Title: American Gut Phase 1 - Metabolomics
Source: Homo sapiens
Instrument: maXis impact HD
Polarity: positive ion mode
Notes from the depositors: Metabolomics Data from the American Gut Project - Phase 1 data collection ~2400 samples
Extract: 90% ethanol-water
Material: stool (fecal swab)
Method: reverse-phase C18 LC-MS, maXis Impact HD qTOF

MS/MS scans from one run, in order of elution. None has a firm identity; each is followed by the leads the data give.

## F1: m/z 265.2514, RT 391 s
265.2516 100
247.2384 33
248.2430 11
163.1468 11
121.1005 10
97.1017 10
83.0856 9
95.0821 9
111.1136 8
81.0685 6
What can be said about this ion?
Best ion formula, uncertain: C18H33O+.

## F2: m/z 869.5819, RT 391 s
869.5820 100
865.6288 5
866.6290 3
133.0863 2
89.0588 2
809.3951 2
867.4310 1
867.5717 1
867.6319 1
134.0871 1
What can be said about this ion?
Best ion formula, uncertain: C42H86NaO16+. This ion alone may not settle the call.

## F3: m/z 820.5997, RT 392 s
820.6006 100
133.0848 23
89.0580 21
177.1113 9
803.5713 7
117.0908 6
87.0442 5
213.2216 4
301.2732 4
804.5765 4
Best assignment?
Ion C40H86NO15+, likely [M+NH4]+ of C40H82O15; structure open. Class: Organooxygen compounds. (p = 0.82).
Candidates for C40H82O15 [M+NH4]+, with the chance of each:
  0.44 CCCCCCCCCCCCOCCOCCOCCOCCOCCOCCOCCOCCOCCOCCOCCOCCOCCOCCO
  0.56 something else
Annotated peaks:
  87.0442: C4H7O2+
  117.0908: C6H13O2+
  133.0848: C6H13O3+
  213.2216: C14H29O+
  301.2732: C18H37O3+
  803.5713: C40H83O15+ loss of NH3
  820.6006: precursor

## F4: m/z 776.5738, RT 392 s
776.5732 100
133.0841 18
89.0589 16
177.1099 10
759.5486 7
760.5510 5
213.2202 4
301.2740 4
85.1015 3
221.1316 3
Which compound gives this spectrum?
Best ion formula, uncertain: C38H82NO14+.

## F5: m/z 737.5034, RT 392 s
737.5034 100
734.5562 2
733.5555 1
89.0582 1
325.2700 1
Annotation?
Best ion formula, uncertain: C36H74NaO13+. This ion alone may not settle the call.

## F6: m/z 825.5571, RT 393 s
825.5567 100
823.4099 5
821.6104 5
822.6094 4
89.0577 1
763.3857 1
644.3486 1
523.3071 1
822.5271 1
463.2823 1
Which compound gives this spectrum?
Best ion formula, uncertain: C40H82NaO15+. This ion alone may not settle the call.

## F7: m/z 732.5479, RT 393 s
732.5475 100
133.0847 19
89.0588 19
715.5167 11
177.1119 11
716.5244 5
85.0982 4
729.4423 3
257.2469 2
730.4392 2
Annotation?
Tentatively CCCCCCCCCCCCOCCOCCOCCOCCOCCOCCOCCOCCOCCOCCOCCOCCO or a related isomer (C36H74O13, [M+NH4]+). Class: Organooxygen compounds. (p = 0.52).
Candidates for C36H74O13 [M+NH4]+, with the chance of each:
  0.42 CCCCCCCCCCCCOCCOCCOCCOCCOCCOCCOCCOCCOCCOCCOCCOCCO
  0.58 something else
Annotated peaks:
  89.0588: C4H9O2+
  133.0847: C6H13O3+
  257.2469: C16H33O2+
  715.5167: C36H75O13+ loss of NH3
  732.5475: precursor

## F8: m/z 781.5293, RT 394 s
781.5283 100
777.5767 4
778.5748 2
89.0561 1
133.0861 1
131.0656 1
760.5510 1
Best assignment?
Best ion formula, uncertain: C38H78NaO14+. This ion alone may not settle the call.

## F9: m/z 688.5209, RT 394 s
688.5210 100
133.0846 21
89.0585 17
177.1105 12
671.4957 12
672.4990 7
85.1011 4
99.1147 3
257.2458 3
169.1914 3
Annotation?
Ion formula C34H74NO12+; adduct and structure open. A better scan would help confirm this.

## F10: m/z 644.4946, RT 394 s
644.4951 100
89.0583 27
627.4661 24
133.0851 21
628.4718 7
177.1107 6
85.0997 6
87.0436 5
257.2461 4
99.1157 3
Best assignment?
Ion formula C32H70NO11+; adduct and structure open. (p = 0.98).
Annotated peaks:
  87.0436: C4H7O2+
  99.1157: C7H15+
  133.0851: C6H13O3+
  257.2461: C16H33O2+
  627.4661: C32H67O11+ loss of NH3
  644.4951: precursor

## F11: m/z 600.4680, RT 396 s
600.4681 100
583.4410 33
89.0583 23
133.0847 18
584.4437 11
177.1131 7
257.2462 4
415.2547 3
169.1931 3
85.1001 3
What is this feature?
Tentatively Polidocanol, CCCCCCCCCCCCOCCOCCOCCOCCOCCOCCOCCOCCOCCO or a related isomer (C30H62O10, [M+NH4]+). A better scan would help confirm this. (p = 0.54).
Candidates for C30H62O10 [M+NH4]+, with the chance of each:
  0.54 Polidocanol, CCCCCCCCCCCCOCCOCCOCCOCCOCCOCCOCCOCCOCCO
  0.46 something else
Annotated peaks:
  85.1001: C6H13+
  133.0847: C6H13O3+
  257.2462: C16H33O2+
  415.2547: C18H39O10+ loss of C12H27N
  583.4410: C30H63O10+ loss of NH3
  600.4681: precursor

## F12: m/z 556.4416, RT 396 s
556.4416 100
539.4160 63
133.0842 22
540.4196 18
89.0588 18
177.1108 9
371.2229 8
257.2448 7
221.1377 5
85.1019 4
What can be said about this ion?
Ion C28H62NO9+, likely [M+NH4]+ of C28H58O9; structure open. A better scan would help confirm this. (p = 0.92).
Candidates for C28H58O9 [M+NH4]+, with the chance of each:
  0.42 Octaethylene glycol monododecyl ether, CCCCCCCCCCCCOCCOCCOCCOCCOCCOCCOCCOCCO
  0.03 CCCCCCOCCOCCOCCOCCOCCOCCOCCOCCOCCCCCC
  0.55 something else
Annotated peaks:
  85.1019: C6H13+
  89.0588: C4H9O2+
  221.1377: C10H21O5+
  539.4160: C28H59O9+ loss of NH3
  556.4416: precursor

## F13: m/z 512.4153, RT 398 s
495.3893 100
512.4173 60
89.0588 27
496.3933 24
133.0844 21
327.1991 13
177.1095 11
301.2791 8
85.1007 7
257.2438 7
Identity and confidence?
Best ion formula, uncertain: C26H58NO8+. A better scan would help confirm this. (p = 0.77).
Candidates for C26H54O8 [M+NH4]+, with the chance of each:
  0.28 Dodecylheptaglycol, CCCCCCCCCCCCOCCOCCOCCOCCOCCOCCOCCO
  0.72 something else
Annotated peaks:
  85.1007: C6H13+
  89.0588: C4H9O2+
  327.1991: C14H31O8+ loss of C12H27N
  495.3893: C26H55O8+ loss of NH3
  512.4173: precursor

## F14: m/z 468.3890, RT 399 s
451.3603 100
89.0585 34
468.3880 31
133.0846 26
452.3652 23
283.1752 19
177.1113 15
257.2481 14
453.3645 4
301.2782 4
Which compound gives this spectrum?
Tentatively Hexaethylene glycol monododecyl ether, CCCCCCCCCCCCOCCOCCOCCOCCOCCOCCO or a related isomer (C24H50O7, [M+NH4]+). Class: Organooxygen compounds. (p = 0.70).
Candidates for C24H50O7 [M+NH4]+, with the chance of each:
  0.70 Hexaethylene glycol monododecyl ether, CCCCCCCCCCCCOCCOCCOCCOCCOCCOCCO
  0.30 something else
Annotated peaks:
  257.2481: C16H33O2+
  283.1752: C12H27O7+ loss of C12H27N
  451.3603: C24H51O7+ loss of NH3
  468.3880: precursor

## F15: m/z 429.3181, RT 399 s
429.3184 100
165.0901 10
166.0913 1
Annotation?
Ion formula C24H45O6+; adduct and structure open. A better scan would help confirm this. (p = 0.91).
Annotated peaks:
  165.0901: C10H13O2+
  429.3184: precursor

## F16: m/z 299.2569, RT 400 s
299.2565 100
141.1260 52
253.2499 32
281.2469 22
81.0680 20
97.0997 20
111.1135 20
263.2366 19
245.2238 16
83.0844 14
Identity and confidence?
Ion formula C18H35O3+; adduct and structure open. A better scan would help confirm this.

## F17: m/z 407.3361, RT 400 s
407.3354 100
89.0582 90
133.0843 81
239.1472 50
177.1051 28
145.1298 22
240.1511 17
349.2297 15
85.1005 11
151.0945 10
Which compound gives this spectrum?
Ion formula C22H47O6+; adduct and structure open. A better scan would help confirm this.

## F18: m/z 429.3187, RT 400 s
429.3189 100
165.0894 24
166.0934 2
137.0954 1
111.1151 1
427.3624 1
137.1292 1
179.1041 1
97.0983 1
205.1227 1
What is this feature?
Best ion formula, uncertain: C24H45O6+. A better scan would help confirm this.

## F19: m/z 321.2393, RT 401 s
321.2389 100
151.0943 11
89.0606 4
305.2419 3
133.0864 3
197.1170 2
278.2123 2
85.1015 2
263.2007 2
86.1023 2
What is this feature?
Best ion formula, uncertain: C18H34NaO3+. A better scan would help confirm this.

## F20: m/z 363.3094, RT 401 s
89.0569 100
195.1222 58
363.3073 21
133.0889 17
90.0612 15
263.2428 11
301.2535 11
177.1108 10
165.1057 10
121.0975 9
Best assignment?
Best ion formula, uncertain: C20H43O5+. Much of the strong signal is not assigned to this ion.

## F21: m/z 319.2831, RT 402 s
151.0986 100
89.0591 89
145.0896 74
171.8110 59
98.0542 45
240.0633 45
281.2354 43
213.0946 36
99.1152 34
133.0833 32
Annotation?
Best ion formula, uncertain: C18H39O4+. A better scan would help confirm this. Much of the strong signal is not assigned to this ion.

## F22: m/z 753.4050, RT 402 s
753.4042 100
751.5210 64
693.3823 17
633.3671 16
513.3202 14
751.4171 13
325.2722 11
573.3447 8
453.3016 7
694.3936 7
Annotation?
Neutral losses: C2H4O2 to 693.3823. Formula: undetermined. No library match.

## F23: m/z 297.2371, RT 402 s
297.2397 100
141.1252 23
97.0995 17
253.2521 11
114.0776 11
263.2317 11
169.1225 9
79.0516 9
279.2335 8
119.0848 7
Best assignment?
Formula: undetermined. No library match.

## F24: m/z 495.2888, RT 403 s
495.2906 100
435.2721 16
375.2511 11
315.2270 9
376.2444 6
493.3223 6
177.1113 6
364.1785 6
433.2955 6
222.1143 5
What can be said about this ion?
Neutral losses: C6H12O6 to 315.2270. Formula: undetermined. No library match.

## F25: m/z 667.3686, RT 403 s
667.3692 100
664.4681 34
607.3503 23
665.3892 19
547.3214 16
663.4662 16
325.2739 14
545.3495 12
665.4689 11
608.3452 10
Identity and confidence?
Formula: undetermined. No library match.

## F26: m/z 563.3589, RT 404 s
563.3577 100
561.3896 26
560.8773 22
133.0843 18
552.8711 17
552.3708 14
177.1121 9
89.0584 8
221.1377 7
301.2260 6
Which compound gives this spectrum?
Best ion formula, uncertain: C30H52NaO8+. This ion alone may not settle the call.

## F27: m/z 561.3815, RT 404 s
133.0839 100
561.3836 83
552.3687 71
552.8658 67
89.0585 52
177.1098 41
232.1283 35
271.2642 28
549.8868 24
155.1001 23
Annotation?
Formula: undetermined. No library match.

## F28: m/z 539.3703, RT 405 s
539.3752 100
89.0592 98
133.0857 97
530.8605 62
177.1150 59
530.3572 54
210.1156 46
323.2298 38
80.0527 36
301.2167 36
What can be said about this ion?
Small ions: 89.0592 C4H9O2+. Formula: undetermined. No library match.

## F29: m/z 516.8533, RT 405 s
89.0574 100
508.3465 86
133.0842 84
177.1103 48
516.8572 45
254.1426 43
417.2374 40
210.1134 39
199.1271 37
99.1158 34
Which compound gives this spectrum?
Small ions: 99.1158 C7H15+. Formula: undetermined. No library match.

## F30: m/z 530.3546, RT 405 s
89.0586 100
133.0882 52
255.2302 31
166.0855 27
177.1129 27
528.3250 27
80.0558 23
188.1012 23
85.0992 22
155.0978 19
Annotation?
Small ions: 89.0586 C4H9O2+. Formula: undetermined. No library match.

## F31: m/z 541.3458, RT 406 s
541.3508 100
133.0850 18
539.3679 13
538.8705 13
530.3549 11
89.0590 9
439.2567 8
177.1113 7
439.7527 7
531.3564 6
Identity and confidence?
Small ions: 89.0590 C4H9O2+. Formula: undetermined. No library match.

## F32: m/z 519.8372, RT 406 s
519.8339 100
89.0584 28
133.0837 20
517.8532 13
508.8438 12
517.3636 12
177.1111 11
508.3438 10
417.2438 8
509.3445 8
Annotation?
Formula: undetermined. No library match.

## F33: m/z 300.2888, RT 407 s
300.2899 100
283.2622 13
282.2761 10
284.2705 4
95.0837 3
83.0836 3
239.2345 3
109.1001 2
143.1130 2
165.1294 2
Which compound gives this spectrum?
Ion formula C18H38NO2+; adduct and structure open.

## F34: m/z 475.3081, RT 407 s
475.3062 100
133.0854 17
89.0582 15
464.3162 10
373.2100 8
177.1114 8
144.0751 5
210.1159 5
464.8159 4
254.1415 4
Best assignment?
Best ion formula, uncertain: C28H43O6+. A better scan would help confirm this.
